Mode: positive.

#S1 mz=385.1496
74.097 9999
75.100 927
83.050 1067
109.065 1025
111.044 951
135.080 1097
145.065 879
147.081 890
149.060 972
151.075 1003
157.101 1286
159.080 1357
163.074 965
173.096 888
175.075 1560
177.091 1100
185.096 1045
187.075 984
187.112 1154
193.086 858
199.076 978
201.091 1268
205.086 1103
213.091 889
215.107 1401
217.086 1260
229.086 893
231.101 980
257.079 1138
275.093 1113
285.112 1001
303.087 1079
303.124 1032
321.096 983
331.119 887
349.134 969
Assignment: Likely formula C18H24O9 ([M+H]+, ion C18H25O9+). tR 2.8 min.
Assigned peaks: 83.050 C5H7O+ | 109.065 C7H9O+ | 111.044 C6H7O2+ | 135.080 C9H11O+ | 145.065 C10H9O+ | 147.081 C10H11O+ | 149.060 C9H9O2+ | 151.075 C9H11O2+ | 157.101 C12H13+ | 159.080 C11H11O+ | 173.096 C12H13O+ | 175.075 C11H11O2+ | 177.091 C11H13O2+ | 185.096 C13H13O+ | 187.075 C12H11O2+ | 187.112 C13H15O+ | 193.086 C11H13O3+ | 199.076 C13H11O2+ | 201.091 C13H13O2+ | 205.086 C12H13O3+ | 215.107 C14H15O2+ | 231.101 C14H15O3+ | 275.093 C15H15O5+ | 303.087 C16H15O6+ loss of C2H10O3 | 303.124 C17H19O5+ loss of CH6O4 | 331.119 C18H19O6+ loss of 3 H2O

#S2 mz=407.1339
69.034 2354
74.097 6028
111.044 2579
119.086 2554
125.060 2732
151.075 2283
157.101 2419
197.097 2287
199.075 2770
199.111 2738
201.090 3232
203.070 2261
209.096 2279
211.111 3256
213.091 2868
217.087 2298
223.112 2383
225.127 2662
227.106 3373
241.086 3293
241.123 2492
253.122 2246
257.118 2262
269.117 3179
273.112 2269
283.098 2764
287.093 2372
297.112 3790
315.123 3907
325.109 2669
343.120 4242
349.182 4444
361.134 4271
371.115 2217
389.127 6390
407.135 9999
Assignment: Likely formula C20H22O9 ([M+H]+, ion C20H23O9+). tR 2.8 min.
Ranked candidates for C20H22O9 [M+H]+: CC1C(=O)OC2CC34C5CC6C(C)(C)CC7(O)C(=O)OC(OC3(C(=O)O5)C21O)C674: 0.31 | CC1C(=O)OC23CCC4(C)C(=O)OCC45OC(C4=CC(=O)OC4O)(CC1C25C)O3: 0.14 | CC1C(=O)OC2CC34C5CC(C(C)(C)C)C36C(=O)C(=O)OC6OC4(C(=O)O5)C21O: 0.06 | CC1=C2C(CC34C5OC(=O)C23OC2OC(=O)C(O)C24C(C(C)(C)C)C5O)OC1=O: 0.05 | something else: 0.44
Assigned peaks: 69.034 C4H5O+ | 111.044 C6H7O2+ | 119.086 C9H11+ | 125.060 C7H9O2+ | 151.075 C9H11O2+ | 157.101 C12H13+ | 197.097 C14H13O+ | 199.111 C14H15O+ | 203.070 C12H11O3+ | 209.096 C15H13O+ | 211.111 C15H15O+ | 213.091 C14H13O2+ | 217.087 C13H13O3+ | 223.112 C16H15O+ | 225.127 C16H17O+ | 241.086 C15H13O3+ | 241.123 C16H17O2+ | 257.118 C16H17O3+ | 269.117 C17H17O3+ | 283.098 C17H15O4+ | 287.093 C16H15O5+ | 297.112 C18H17O4+ | 315.123 C18H19O5+ loss of C2H4O4 | 325.109 C19H17O5+ loss of CH6O4 | 371.115 C20H19O7+ loss of 2 H2O | 407.135 precursor

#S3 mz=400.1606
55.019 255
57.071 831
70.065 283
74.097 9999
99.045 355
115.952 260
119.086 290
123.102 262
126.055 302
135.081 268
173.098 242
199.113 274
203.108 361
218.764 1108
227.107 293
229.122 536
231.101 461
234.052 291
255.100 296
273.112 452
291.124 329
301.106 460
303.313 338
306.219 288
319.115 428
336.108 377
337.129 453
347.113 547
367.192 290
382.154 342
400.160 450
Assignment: Best ion formula, uncertain: C18H26NO9+. tR 2.8 min.
Assigned peaks: 57.071 C4H9+ | 74.097 C4H12N+ | 229.122 C15H17O2+ | 273.112 C16H17O4+ | 337.129 C17H21O7+ loss of CH5NO2 | 347.113 C18H19O7+ loss of 2 H2O + NH3 | 400.160 precursor

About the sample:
Source given for the study: environmental samples
Acquired on: Q Exactive HF
Preparation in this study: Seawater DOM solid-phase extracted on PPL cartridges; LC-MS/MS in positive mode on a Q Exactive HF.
Material: seawater dissolved organic matter
Extract: PPL solid-phase extraction
Method: LC-MS/MS positive mode, Q Exactive HF
Setting: incubation experiment E1
Project: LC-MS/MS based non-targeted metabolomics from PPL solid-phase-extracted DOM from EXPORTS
